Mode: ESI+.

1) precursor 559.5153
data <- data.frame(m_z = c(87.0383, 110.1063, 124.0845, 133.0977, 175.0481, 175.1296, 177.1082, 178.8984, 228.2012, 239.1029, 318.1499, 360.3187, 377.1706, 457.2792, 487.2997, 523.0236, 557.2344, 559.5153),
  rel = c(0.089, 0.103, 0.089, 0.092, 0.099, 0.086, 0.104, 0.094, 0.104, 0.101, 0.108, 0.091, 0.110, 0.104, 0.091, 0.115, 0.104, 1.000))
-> Tentative composition C34H68N2NaO2+. This ion alone may not settle the call. Eluted at 634 s.

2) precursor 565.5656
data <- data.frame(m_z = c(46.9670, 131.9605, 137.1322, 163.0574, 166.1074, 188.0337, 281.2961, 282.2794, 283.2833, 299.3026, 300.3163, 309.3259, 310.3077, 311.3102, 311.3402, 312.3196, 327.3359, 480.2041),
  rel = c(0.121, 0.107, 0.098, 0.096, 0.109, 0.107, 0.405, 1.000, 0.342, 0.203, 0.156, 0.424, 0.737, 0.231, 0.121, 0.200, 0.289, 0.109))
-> Assigned ions: 310.3077 C20H40NO+, 282.2794 C18H36NO+. Tentatively N-[2-(hexadecanoylamino)ethyl]octadecanamide, CCCCCCCCCCCCCCCCCC(=O)NCCNC(=O)CCCCCCCCCCCCCCC or a related isomer (C36H72N2O2, [M+H]+). Eluted at 631 s.
Chance of each structure for C36H72N2O2 [M+H]+: N-[2-(hexadecanoylamino)ethyl]octadecanamide, CCCCCCCCCCCCCCCCCC(=O)NCCNC(=O)CCCCCCCCCCCCCCC (0.68); none of these (0.32)

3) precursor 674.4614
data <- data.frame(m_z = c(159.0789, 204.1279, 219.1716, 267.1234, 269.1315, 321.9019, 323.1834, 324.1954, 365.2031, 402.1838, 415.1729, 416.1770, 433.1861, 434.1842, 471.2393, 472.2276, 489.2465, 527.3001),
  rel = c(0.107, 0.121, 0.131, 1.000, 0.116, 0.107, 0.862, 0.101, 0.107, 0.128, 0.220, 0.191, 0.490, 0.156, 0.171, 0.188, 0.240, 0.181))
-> [M+NH4]+ of C39H60O8, probably CC(C)(C)c1cc(CCC(=O)OCC(CO)(CO)COC(=O)CCc2cc(C(C)(C)C)c(O)c(C(C)(C)C)c2)cc(C(C)(C)C)c1O. A better scan would help confirm this. Eluted at 511 s.
Chance of each structure for C39H60O8 [M+NH4]+: CC(C)(C)c1cc(CCC(=O)OCC(CO)(CO)COC(=O)CCc2cc(C(C)(C)C)c(O)c(C(C)(C)C)c2)cc(C(C)(C)C)c1O (0.73); none of these (0.27)

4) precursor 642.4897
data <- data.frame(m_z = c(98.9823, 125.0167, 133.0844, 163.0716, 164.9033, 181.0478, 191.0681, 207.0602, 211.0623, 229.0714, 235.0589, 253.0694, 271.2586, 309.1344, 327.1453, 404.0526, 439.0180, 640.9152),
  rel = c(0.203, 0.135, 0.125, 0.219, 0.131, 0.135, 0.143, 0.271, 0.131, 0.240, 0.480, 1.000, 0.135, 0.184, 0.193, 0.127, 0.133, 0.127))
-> Tentative composition C36H68NO8+. A better scan would help confirm this. Eluted at 664 s.

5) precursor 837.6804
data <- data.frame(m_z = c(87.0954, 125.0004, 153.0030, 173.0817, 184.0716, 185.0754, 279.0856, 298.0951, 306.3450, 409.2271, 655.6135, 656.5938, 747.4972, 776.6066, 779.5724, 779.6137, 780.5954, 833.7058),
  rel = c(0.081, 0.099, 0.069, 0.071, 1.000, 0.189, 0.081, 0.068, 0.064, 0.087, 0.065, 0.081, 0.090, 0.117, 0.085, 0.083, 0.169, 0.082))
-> Fragment formulas: 656.5938 C43H78NO3+, 125.0004 C2H6O4P+. A weak lead: SM 44:4;O2, C49H93N2O6P, [M+H]+. Eluted at 564 s.

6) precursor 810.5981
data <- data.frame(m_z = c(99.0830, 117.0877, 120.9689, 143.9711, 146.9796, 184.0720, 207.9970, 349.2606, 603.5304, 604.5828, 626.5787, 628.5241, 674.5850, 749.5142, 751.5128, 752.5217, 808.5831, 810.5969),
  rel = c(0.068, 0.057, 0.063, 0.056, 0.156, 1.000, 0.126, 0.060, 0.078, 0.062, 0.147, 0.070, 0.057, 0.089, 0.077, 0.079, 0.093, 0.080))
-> Assigned ions: 752.5217 C42H75NO8P+, 604.5828 C43H74N+, 603.5304 C39H71O4+, 120.9689 C2H2O4P+. Ion C46H85NO8P+, likely [M+H]+ of C46H84NO8P; structure open. Eluted at 605 s.

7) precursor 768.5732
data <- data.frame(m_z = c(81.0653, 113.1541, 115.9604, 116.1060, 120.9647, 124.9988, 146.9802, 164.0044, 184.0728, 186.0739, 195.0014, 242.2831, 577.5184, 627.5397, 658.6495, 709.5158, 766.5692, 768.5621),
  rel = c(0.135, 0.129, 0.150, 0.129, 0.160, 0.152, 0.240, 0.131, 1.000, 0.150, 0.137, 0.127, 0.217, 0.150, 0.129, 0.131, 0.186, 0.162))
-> Peaks explained: 577.5184 C37H69O4+, 124.9988 C2H6O4P+. Tentative composition C40H83NO10P+. Eluted at 559 s.

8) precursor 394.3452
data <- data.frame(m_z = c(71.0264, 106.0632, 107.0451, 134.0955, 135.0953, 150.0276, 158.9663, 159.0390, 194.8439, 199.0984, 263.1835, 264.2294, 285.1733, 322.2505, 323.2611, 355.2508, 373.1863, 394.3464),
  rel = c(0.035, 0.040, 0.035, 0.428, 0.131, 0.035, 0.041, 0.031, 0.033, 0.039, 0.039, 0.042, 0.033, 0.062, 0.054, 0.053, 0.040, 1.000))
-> Assigned ions: 322.2505 C23H32N+, 134.0955 C9H12N+. Ion C28H44N+, likely [M+H]+ of C28H43N; structure open. Likely class: Benzene and substituted derivatives. Eluted at 635 s.
Chance of each structure for C28H43N [M+H]+: DODPA, CC(C)(C)CC(C)(C)c1ccc(Nc2ccc(C(C)(C)CC(C)(C)C)cc2)cc1 (0.30); CCC(C)CC(C)(C)c1ccc(Nc2ccc(C(C)(C)CC(C)(C)C)cc2)cc1 (0.05); none of these (0.65)

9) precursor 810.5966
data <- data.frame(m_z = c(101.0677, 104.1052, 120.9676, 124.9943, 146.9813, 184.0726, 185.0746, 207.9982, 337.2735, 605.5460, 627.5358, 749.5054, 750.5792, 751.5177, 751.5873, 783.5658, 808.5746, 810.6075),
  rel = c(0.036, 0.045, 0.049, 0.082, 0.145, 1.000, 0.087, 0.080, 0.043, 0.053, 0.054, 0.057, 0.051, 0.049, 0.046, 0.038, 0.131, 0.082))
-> Ion C46H85NO8P+, likely [M+H]+ of C46H84NO8P; structure open. Likely class: Glycerophospholipids. Eluted at 572 s.

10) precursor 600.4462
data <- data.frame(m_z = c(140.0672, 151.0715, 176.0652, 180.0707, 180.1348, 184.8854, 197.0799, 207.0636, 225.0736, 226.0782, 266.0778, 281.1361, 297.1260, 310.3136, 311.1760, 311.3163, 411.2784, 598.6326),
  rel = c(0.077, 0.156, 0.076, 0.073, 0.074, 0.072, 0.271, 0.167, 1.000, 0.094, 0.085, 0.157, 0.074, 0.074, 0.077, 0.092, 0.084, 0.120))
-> Ion C33H62NO8+, likely [M+NH4]+ of C33H58O8; structure open. A better scan would help confirm this. Eluted at 617 s.

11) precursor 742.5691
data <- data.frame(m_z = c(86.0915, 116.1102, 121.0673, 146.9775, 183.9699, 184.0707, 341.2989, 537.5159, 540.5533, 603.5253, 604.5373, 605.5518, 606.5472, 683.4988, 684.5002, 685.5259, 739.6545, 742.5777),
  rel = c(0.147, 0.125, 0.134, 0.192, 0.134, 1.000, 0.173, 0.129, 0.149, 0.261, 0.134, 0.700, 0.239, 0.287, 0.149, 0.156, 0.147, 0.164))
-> Tentative composition C42H81NO7P+. A better scan would help confirm this. Eluted at 538 s.

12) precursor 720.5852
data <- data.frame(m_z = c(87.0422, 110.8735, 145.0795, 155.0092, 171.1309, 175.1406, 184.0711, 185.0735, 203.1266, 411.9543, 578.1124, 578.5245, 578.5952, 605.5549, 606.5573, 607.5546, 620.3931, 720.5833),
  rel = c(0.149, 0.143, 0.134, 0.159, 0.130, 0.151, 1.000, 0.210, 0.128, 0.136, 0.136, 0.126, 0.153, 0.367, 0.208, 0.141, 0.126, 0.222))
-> Tentative composition C40H83NO7P+. A better scan would help confirm this. Eluted at 610 s.

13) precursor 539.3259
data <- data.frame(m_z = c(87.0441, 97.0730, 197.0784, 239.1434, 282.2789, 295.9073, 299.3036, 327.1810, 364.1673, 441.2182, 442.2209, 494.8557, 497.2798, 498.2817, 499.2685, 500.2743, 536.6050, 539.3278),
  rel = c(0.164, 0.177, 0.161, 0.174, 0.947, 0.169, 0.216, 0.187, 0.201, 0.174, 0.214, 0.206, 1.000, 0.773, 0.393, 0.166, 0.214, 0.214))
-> Tentative composition C31H49NaO4P+. This ion alone may not settle the call. Eluted at 624 s.

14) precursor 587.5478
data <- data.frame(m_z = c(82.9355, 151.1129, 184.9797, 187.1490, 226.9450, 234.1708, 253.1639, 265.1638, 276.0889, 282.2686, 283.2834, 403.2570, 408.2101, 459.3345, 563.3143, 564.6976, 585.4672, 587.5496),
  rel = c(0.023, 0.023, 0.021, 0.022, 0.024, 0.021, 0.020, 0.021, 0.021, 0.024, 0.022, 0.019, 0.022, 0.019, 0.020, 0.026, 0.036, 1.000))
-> Ion formula C36H72N2NaO2+; adduct and structure open. This ion alone may not settle the call. Eluted at 639 s.

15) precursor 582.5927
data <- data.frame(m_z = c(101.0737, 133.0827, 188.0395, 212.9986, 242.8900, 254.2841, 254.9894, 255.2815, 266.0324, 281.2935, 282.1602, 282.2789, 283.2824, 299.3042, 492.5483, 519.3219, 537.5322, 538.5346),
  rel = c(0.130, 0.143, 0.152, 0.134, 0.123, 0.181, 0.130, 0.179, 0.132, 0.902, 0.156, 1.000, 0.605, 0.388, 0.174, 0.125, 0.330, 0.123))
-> Ion formula C36H76N3O2+; adduct and structure open. This ion alone may not settle the call. Eluted at 641 s.

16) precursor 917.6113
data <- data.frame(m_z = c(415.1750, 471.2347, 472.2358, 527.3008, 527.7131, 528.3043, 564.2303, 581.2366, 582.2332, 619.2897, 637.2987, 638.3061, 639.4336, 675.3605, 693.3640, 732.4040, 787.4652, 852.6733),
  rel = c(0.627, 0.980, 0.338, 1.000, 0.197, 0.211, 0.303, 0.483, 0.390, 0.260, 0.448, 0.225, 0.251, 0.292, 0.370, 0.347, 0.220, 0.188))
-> [M+H]+ of C56H84O10; best candidate, uncertain: CC(C)(C)c1cc(CCC(=O)OCC(CO)(COC(=O)CCc2cc(C(C)(C)C)c(O)c(C(C)(C)C)c2)COC(=O)CCc2cc(C(C)(C)C)c(O)c(C(C)(C)C)c2)cc(C(C)(C)C)c1O. A better scan would help confirm this. Eluted at 607 s.
Chance of each structure for C56H84O10 [M+H]+: CC(C)(C)c1cc(CCC(=O)OCC(CO)(COC(=O)CCc2cc(C(C)(C)C)c(O)c(C(C)(C)C)c2)COC(=O)CCc2cc(C(C)(C)C)c(O)c(C(C)(C)C)c2)cc(C(C)(C)C)c1O (0.68); none of these (0.32)

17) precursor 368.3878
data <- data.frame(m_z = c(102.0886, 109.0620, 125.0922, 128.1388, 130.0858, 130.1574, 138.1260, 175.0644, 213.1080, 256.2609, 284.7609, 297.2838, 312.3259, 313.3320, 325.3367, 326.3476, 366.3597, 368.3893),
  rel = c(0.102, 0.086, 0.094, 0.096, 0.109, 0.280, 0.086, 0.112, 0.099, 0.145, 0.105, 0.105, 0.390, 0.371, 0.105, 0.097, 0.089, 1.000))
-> Main product ions: 312.3259 C20H42NO+, 130.1574 C8H20N+. Tentative composition C24H50NO+. Eluted at 664 s.

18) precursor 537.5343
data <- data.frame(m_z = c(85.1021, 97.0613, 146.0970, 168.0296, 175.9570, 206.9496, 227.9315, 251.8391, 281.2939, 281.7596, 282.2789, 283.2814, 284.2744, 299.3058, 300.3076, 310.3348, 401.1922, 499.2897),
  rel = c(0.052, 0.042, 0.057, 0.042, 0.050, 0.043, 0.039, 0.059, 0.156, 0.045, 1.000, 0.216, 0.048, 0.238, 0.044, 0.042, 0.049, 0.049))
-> Tentative composition C34H69N2O2+. A better scan would help confirm this. Eluted at 635 s.
Chance of each structure for C34H68N2O2 [M+H]+: N-[2-(hexadecanoylamino)ethyl]hexadecanamide, CCCCCCCCCCCCCCCC(=O)NCCNC(=O)CCCCCCCCCCCCCCC (0.24); 2-hexyl-N-[2-(2-hexyldecanoylamino)ethyl]decanamide, CCCCCCCCC(CCCCCC)C(=O)NCCNC(=O)C(CCCCCC)CCCCCCCC (0.03); none of these (0.73)

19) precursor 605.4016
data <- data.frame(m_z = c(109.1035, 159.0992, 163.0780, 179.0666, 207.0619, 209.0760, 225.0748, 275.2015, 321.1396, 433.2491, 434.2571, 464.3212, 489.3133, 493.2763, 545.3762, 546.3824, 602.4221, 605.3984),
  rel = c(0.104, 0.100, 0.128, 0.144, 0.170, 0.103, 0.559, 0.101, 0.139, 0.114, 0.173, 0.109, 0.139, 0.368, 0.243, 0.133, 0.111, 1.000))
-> Ion C33H58NaO8+, likely [M+Na]+ of C33H58O8; structure open. A better scan would help confirm this. Eluted at 618 s.

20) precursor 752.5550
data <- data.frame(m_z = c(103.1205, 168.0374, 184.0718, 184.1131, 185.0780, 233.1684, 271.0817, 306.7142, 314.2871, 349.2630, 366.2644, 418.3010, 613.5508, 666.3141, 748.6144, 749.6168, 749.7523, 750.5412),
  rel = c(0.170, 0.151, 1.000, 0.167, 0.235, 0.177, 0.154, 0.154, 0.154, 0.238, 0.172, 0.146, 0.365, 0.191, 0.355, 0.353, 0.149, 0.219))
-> Tentative composition C43H79NO7P+. A better scan would help confirm this. Eluted at 571 s.

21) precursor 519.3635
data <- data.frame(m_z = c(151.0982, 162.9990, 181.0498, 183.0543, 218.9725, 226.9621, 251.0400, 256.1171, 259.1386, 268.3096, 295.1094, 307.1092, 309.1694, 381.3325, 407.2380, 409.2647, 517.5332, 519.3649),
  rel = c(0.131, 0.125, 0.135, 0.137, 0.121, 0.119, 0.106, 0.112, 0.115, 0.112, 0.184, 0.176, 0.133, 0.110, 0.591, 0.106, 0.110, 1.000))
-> Tentative composition C29H52NaO6+. A better scan would help confirm this. Eluted at 627 s.

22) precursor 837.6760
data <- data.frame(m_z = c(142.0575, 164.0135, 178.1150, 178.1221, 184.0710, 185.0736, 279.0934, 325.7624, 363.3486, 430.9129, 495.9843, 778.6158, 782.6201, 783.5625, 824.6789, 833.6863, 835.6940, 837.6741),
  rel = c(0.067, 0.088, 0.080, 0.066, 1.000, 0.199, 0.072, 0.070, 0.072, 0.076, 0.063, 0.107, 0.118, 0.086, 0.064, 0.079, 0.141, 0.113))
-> Tentative composition C49H94N2O6P+. A better scan would help confirm this. Some main peaks are unassigned, so the spectrum may be mixed. Eluted at 532 s.

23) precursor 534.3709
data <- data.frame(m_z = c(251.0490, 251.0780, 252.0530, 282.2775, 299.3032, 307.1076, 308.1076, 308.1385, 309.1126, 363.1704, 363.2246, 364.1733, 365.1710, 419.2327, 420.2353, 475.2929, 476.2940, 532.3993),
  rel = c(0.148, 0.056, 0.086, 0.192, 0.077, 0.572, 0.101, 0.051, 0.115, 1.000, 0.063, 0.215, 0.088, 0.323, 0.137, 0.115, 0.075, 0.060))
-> Peaks explained: 476.2940 C27H43NO4P+, 475.2929 C28H44O4P+, 419.2327 C24H36O4P+, 363.1704 C20H28O4P+, 307.1076 C16H20O4P+, 282.2775 C18H36NO+. Ion C31H53NO4P+, likely [M+NH4]+ of C31H49O4P; structure open. Eluted at 623 s.
Chance of each structure for C31H49O4P [M+NH4]+: CC(C)OP(=O)(Oc1ccc(C(C)(C)C)cc1C(C)(C)C)Oc1ccc(C(C)(C)C)cc1C(C)(C)C (in silico) (0.09); CCCOP(=O)(Oc1ccc(C(C)(C)C)cc1C(C)(C)C)Oc1ccc(C(C)(C)C)cc1C(C)(C)C (in silico) (0.07); none of these (0.84)

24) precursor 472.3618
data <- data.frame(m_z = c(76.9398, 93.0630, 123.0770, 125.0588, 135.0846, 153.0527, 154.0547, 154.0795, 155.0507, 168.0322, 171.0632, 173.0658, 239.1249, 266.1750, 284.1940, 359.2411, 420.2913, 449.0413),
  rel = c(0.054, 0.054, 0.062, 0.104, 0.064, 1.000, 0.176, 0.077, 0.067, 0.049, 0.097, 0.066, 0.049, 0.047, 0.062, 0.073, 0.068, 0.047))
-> Assigned ions: 359.2411 C19H35O6+, 171.0632 C8H11O4+, 153.0527 C8H9O3+, 125.0588 C7H9O2+. Tentative composition C26H50NO6+. Eluted at 580 s.

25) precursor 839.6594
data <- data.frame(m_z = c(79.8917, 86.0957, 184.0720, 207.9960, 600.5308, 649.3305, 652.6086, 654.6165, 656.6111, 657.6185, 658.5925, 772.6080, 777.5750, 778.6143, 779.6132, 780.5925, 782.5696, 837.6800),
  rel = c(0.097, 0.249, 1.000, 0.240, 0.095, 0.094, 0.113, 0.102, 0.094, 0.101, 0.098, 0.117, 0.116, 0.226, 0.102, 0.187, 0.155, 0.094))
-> A weak lead: PC O-40:5, C48H88NO7P, [M+NH4]+. A better scan would help confirm this. Eluted at 553 s.

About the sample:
MS platform: maXis
Run type: blank
Data set: 3D WinCF Tubes
Tags: cystic fibrosis
